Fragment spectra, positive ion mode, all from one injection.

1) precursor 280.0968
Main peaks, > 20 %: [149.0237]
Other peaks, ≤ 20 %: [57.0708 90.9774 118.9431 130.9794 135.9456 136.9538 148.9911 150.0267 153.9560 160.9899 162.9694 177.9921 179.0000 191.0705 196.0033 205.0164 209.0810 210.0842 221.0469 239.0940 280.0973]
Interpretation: Formula candidates: C17H14NO3+, score 0.13. RT 2187 s. CE 30.

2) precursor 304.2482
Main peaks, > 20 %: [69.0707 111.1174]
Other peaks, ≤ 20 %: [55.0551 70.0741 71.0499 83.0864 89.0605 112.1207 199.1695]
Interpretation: [M+NH4]+ of C16H30O4, probably 2,2,4-Trimethyl-1,3-pentadienol diisobutyrate, CC(C)C(=O)OCC(C)(C)C(OC(=O)C(C)C)C(C)C. RT 2189 s. CE 30.
Structure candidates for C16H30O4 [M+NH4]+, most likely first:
  2,2,4-Trimethyl-1,3-pentadienol diisobutyrate, CC(C)C(=O)OCC(C)(C)C(OC(=O)C(C)C)C(C)C: 0.87
  (3-butanoyloxy-2,2,4-trimethylpentyl) butanoate, CCCC(=O)OCC(C)(C)C(OC(=O)CCC)C(C)C: 0.04
  not listed: 0.09
Annotated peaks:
  199.1695 C12H23O2+
  111.1174 C8H15+
  69.0707 C5H9+

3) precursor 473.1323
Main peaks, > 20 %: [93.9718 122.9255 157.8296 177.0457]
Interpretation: Ion formula probably C21H26KN2O8+. Another ion of the same compound would help confirm this. Some main peaks are unassigned, so the spectrum may be mixed. RT 2190 s. CE 30.

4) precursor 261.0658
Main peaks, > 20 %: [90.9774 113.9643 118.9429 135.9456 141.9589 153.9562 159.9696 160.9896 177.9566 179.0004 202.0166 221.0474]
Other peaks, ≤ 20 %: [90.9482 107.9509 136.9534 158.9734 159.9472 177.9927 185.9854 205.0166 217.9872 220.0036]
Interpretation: Probably not a sample metabolite as such: iron adduct ion, FeC9H19NO4+. RT 2191 s. CE 30.

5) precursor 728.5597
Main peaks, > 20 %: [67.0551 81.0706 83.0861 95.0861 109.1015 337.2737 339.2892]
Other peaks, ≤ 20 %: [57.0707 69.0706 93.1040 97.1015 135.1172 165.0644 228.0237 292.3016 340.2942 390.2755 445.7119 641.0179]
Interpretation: Ion formula C41H79NO7P+; adduct and structure open. RT 2193 s. CE 30.
Annotated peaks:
  337.2737 C21H37O3+
  292.3016 C20H38N+
  135.1172 C10H15+
  109.1015 C8H13+
  97.1015 C7H13+
  95.0861 C7H11+
  83.0861 C6H11+
  81.0706 C6H9+
  69.0706 C5H9+
  67.0551 C5H7+
  57.0707 C4H9+

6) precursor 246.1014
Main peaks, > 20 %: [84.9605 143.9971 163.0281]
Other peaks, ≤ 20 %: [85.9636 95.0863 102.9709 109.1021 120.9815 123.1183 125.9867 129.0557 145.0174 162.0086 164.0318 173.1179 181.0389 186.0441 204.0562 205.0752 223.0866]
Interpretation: Probably not a sample metabolite as such: calcium adduct ion, CaC9H20NO4+. RT 2193 s. CE 30.

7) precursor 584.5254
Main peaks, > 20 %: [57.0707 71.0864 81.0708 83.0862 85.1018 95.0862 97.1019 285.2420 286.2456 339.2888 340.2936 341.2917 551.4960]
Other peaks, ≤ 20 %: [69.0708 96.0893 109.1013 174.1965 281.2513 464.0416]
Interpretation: Ion formula C35H70NO5+; adduct and structure open. RT 2204 s. CE 30.

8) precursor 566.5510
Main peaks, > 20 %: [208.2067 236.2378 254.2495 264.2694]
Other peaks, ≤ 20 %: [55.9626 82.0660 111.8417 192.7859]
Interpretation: Probably Cer 36:1;O2, C36H71NO3, as [M+H]+. RT 2209 s. CE 30.
Annotated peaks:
  264.2694 C18H34N+
  254.2495 C16H32NO+
  236.2378 C16H30N+
  208.2067 C14H26N+
  82.0660 C5H8N+

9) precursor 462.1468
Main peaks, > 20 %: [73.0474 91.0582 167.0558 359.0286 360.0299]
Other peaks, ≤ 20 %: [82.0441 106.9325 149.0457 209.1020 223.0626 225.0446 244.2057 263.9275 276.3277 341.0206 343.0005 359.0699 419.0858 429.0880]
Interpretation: Reads as siloxane background ion. RT 2213 s. CE 30.

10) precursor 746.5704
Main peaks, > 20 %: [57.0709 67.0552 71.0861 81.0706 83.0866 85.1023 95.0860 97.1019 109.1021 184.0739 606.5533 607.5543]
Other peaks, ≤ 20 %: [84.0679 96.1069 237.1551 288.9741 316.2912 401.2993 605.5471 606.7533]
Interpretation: Ion formula probably C41H81NO8P+. RT 2216 s. CE 30.
Annotated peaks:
  184.0739 C5H15NO4P+
  109.1021 C8H13+
  97.1019 C7H13+
  95.0860 C7H11+
  85.1023 C6H13+
  83.0866 C6H11+
  81.0706 C6H9+
  71.0861 C5H11+
  67.0552 C5H7+
  57.0709 C4H9+

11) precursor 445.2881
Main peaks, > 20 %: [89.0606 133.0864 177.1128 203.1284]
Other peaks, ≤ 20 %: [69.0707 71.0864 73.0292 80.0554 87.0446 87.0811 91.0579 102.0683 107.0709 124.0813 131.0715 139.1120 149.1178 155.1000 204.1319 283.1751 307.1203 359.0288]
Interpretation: No confident match or formula. RT 2220 s. CE 30.

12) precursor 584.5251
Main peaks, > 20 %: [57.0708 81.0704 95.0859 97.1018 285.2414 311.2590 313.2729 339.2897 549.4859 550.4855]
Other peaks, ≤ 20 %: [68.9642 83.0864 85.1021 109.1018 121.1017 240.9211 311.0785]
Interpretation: Ion formula C35H70NO5+; adduct and structure open. RT 2222 s. CE 30.
Annotated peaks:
  550.4855 C34H64NO4+ (CH6O lost)
  339.2897 C21H39O3+
  311.2590 C19H35O3+
  121.1017 C9H13+
  109.1018 C8H13+
  97.1018 C7H13+
  95.0859 C7H11+
  85.1021 C6H13+
  83.0864 C6H11+
  81.0704 C6H9+
  57.0708 C4H9+

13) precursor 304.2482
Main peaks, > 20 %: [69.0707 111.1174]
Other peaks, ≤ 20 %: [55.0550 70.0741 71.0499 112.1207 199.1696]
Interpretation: [M+NH4]+ of C16H30O4, probably 2,2,4-Trimethyl-1,3-pentadienol diisobutyrate, CC(C)C(=O)OCC(C)(C)C(OC(=O)C(C)C)C(C)C. RT 2224 s. CE 30.
Structure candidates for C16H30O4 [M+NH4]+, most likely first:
  2,2,4-Trimethyl-1,3-pentadienol diisobutyrate, CC(C)C(=O)OCC(C)(C)C(OC(=O)C(C)C)C(C)C: 0.87
  (3-butanoyloxy-2,2,4-trimethylpentyl) butanoate, CCCC(=O)OCC(C)(C)C(OC(=O)CCC)C(C)C: 0.04
  not listed: 0.09
Annotated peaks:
  199.1696 C12H23O2+
  111.1174 C8H15+
  69.0707 C5H9+

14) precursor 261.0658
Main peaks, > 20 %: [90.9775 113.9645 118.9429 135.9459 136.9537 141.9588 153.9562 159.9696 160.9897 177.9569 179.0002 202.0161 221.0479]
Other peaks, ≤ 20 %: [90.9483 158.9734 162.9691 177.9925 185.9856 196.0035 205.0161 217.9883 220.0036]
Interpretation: Probably not a sample metabolite as such: iron adduct ion, FeC9H19NO4+. RT 2226 s. CE 30.

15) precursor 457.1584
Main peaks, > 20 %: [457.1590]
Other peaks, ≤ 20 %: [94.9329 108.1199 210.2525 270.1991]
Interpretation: Ion formula probably C21H26N2NaO8+. Another ion of the same compound would help confirm this. RT 2230 s. CE 30.

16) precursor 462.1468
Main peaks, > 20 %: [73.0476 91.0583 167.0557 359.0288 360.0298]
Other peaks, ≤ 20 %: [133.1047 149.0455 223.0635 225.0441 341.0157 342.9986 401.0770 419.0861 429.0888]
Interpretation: Reads as siloxane background ion. RT 2233 s. CE 30.

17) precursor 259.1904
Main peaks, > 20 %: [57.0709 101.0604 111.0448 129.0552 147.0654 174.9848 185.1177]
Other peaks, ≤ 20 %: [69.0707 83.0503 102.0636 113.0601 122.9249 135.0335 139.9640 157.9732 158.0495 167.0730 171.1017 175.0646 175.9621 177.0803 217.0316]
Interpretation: Tentatively dibutyladipate, CCCCOC(=O)CCCCC(=O)OCCCC (C14H26O4, [M+H]+). RT 2239 s. CE 30.
Structure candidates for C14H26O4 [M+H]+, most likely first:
  dibutyladipate, CCCCOC(=O)CCCCC(=O)OCCCC: 0.54
  Diisobutyl adipate, CC(C)COC(=O)CCCCC(=O)OCC(C)C: 0.19
  not listed: 0.27
Annotated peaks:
  185.1177 C10H17O3+ (C4H10O lost)
  171.1017 C9H15O3+ (C5H12O lost)
  147.0654 C6H11O4+
  129.0552 C6H9O3+
  113.0601 C6H9O2+
  111.0448 C6H7O2+
  101.0604 C5H9O2+
  83.0503 C5H7O+
  69.0707 C5H9+
  57.0709 C4H9+

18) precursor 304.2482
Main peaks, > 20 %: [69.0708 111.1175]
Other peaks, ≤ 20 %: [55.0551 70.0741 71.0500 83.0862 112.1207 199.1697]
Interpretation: [M+NH4]+ of C16H30O4, probably 2,2,4-Trimethyl-1,3-pentadienol diisobutyrate, CC(C)C(=O)OCC(C)(C)C(OC(=O)C(C)C)C(C)C. RT 2242 s. CE 30.
Structure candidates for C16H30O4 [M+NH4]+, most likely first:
  2,2,4-Trimethyl-1,3-pentadienol diisobutyrate, CC(C)C(=O)OCC(C)(C)C(OC(=O)C(C)C)C(C)C: 0.87
  (3-butanoyloxy-2,2,4-trimethylpentyl) butanoate, CCCC(=O)OCC(C)(C)C(OC(=O)CCC)C(C)C: 0.04
  not listed: 0.09
Annotated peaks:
  199.1697 C12H23O2+
  111.1175 C8H15+
  69.0708 C5H9+

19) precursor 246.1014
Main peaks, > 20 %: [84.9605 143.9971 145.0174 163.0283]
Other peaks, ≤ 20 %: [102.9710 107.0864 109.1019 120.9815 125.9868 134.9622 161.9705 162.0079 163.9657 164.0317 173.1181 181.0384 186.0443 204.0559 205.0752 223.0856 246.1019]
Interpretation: Probably not a sample metabolite as such: calcium adduct ion, CaC9H20NO4+. RT 2249 s. CE 30.

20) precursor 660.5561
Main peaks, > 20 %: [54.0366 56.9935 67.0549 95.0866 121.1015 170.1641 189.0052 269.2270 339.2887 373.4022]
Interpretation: Ion formula probably C41H74NO5+. The spectrum may be mixed. RT 2250 s. CE 30.

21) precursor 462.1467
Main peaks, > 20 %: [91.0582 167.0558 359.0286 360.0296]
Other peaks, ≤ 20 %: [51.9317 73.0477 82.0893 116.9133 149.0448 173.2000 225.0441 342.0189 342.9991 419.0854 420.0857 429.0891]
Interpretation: Reads as siloxane background ion. RT 2250 s. CE 30.

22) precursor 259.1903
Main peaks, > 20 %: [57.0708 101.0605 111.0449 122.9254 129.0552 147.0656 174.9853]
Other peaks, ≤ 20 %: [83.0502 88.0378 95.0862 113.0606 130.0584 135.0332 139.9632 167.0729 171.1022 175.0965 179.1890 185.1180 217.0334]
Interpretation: Tentatively dibutyladipate, CCCCOC(=O)CCCCC(=O)OCCCC (C14H26O4, [M+H]+). RT 2256 s. CE 30.
Structure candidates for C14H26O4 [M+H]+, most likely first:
  dibutyladipate, CCCCOC(=O)CCCCC(=O)OCCCC: 0.55
  Diisobutyl adipate, CC(C)COC(=O)CCCCC(=O)OCC(C)C: 0.19
  not listed: 0.26
Annotated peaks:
  185.1180 C10H17O3+ (C4H10O lost)
  175.0965 C8H15O4+ (C6H12 lost)
  171.1022 C9H15O3+ (C5H12O lost)
  147.0656 C6H11O4+
  129.0552 C6H9O3+
  113.0606 C6H9O2+
  111.0449 C6H7O2+
  101.0605 C5H9O2+
  95.0862 C7H11+
  57.0708 C4H9+

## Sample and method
Species named by the depositors: Reticulitermes speratus
Acquired on: Q Exactive
Sample: isolate: SQMC_MT548; sex: female; tissue: Secondary queen midgut content; organism: Reticulitermes speratus
Accession: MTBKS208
